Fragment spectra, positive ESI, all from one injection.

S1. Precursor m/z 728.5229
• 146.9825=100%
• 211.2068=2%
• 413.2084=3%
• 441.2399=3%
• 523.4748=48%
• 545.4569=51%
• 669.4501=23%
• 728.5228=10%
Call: C38H76NNaO8P+; most likely C38H76NO8P as [M+Na]+. No structure assigned. Class: Glycerophospholipids. Eluted at 1098 s.
Peaks:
- 146.9825: C2H5NaO4P+
- 523.4748: C33H63O4+
- 669.4501: C35H67NaO8P+
- 728.5228: C38H76NNaO8P+ (precursor)

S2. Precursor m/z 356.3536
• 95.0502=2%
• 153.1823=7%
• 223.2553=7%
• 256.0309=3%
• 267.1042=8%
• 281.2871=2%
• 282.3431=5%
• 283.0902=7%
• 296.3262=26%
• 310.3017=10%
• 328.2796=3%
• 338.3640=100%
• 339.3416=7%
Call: Ion formula probably C22H46NO2+. Some main peaks are unassigned, so the spectrum may be mixed. Eluted at 1097 s.

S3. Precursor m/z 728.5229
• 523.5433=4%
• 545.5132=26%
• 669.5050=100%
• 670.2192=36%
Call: Composition C38H76NNaO8P+; not identified further. This scan alone may not settle the call. Eluted at 1098 s.

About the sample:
Organism: Homo sapiens
Mass spectrometer: LTQ Orbitrap Velos
Treatment: viral protein NSP1 plasmid
Material: cells
Time: 48 h
Strain: HEK293T
Project: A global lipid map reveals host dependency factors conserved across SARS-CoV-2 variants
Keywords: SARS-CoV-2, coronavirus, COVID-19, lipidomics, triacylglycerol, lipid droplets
